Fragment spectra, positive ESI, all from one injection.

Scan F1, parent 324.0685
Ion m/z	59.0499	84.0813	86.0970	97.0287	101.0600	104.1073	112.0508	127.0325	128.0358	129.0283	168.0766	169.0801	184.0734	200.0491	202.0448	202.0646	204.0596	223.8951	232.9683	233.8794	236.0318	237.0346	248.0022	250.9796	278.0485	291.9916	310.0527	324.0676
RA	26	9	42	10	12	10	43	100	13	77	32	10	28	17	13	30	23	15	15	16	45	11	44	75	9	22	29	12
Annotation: By mass alone: 112.0508 C4H6N3O+, 104.1073 C5H14NO+, 101.0600 C5H9O2+, 97.0287 C5H5O2+, 86.0970 C5H12N+, 84.0813 C5H10N+. tR 2.9 min.

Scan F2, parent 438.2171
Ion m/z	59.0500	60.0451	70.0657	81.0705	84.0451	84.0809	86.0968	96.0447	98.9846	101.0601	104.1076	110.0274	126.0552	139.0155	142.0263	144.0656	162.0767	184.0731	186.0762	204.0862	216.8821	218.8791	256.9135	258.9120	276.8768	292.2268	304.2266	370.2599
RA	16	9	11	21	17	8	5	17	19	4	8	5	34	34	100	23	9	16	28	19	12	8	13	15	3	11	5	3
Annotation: By mass alone: 162.0767 C6H12NO4+, 144.0656 C6H10NO3+, 126.0552 C6H8NO2+, 104.1076 C5H14NO+, 96.0447 C5H6NO+, 86.0968 C5H12N+, 84.0809 C5H10N+, 84.0451 C4H6NO+, 81.0705 C6H9+, 70.0657 C4H8N+, 60.0451 C2H6NO+. Commonly read as 84.0451 (glutamate or glutamine fragment), though other structures fit. tR 3.6 min.

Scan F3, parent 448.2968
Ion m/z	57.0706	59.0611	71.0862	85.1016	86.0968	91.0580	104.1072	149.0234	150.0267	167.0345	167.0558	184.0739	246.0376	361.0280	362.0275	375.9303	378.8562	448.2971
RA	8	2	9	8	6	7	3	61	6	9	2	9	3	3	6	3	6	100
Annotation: By mass alone: 149.0234 C8H5O3+, 86.0968 C5H12N+, 85.1016 C6H13+, 71.0862 C5H11+, 57.0706 C4H9+. Commonly read as 149.0234 (phthalate), though other structures fit. tR 3.8 min.

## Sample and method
Organism or sample type: Bathymodiolus childressi
Acquired on: Q Exactive
Preparation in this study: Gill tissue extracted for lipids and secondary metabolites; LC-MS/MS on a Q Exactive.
Sample metadata: material: gill tissue
Data set: Bathymodiolus comp
Accession: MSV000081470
